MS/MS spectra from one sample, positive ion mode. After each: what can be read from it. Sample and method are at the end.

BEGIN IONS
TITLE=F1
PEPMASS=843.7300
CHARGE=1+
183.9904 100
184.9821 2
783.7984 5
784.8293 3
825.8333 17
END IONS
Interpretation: Ion formula probably C49H100N2O6P+. A better scan would help confirm this. tR 3885 s.

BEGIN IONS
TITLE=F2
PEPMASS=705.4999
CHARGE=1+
184.0737 6
327.0784 100 C18H16O4P+
453.2194 96 C27H34O4P+
579.3608 58 C36H52O4P+
705.5018 16 C45H70O4P+ precursor
END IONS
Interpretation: Ion formula probably C45H70O4P+. tR 3885 s.
Structure candidates for C45H69O4P [M+H]+, most likely first: tris(2-nonylphenyl) phosphate, CCCCCCCCCc1ccccc1OP(=O)(Oc1ccccc1CCCCCCCCC)Oc1ccccc1CCCCCCCCC, p=0.09 | tris[2-(7-methyloctyl)phenyl] phosphate, CC(C)CCCCCCc1ccccc1OP(=O)(Oc1ccccc1CCCCCCC(C)C)Oc1ccccc1CCCCCCC(C)C, p=0.07 | tris(4-nonylphenyl) phosphate, CCCCCCCCCc1ccc(OP(=O)(Oc2ccc(CCCCCCCCC)cc2)Oc2ccc(CCCCCCCCC)cc2)cc1, p=0.07 | CCCCCCC(C)(C)c1ccc(OP(=O)(Oc2ccc(C(C)(C)CCCCCC)cc2)Oc2ccc(C(C)(C)CCCCCC)cc2)cc1 (in silico), p=0.04 | none of these, p=0.73

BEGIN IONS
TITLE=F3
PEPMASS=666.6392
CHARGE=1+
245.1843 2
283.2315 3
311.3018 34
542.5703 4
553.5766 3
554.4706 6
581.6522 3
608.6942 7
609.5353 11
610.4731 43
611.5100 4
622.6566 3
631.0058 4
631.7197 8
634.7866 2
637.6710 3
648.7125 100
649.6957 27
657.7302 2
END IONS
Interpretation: Ion formula probably C42H84NO4+. Much of the strong signal is not assigned to this ion. tR 3887 s.

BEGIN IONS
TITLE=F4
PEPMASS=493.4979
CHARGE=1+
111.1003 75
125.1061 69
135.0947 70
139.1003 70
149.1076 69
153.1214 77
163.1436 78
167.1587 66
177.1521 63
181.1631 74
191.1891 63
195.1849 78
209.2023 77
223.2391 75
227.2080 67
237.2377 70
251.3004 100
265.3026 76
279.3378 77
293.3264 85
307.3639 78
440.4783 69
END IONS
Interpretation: Ion formula probably C33H65O2+. A better scan would help confirm this. Much of the strong signal is not assigned to this ion. tR 3890 s.

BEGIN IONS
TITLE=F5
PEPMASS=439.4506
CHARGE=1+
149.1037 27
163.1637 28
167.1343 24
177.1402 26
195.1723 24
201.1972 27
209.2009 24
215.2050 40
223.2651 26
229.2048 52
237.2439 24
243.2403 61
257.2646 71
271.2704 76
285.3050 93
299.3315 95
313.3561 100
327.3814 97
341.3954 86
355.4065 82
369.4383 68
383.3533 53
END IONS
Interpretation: Ion formula C29H59O2+; adduct and structure open. A better scan would help confirm this. Much of the strong signal is not assigned to this ion. tR 3891 s.

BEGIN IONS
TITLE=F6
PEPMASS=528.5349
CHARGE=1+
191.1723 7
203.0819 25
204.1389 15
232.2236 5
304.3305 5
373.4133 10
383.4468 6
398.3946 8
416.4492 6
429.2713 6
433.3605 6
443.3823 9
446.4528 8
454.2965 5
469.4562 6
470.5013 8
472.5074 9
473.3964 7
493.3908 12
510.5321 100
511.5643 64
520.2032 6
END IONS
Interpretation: Ion formula probably C33H70NO3+. A better scan would help confirm this. tR 3897 s.

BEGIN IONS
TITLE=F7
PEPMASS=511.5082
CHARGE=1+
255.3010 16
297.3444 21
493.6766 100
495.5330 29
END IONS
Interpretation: Ion formula C33H67O3+; adduct and structure open. A better scan would help confirm this. tR 3898 s.

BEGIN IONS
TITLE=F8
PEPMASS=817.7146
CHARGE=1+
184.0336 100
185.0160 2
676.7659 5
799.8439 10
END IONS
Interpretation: Ion formula probably C47H98N2O6P+. A better scan would help confirm this. Much of the strong signal is not assigned to this ion. tR 3911 s.

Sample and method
Species: Homo sapiens
Instrument: LTQ Orbitrap Velos
Study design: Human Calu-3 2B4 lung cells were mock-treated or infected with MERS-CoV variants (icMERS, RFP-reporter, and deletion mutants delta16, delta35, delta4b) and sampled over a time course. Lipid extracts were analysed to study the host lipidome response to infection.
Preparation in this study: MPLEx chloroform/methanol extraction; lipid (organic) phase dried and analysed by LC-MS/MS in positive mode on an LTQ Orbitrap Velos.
Run details: method: lipidomics, positive mode; material: Calu-3 2B4 cells; treatment: icMERS-CoV infection; time: 18 hours
Project: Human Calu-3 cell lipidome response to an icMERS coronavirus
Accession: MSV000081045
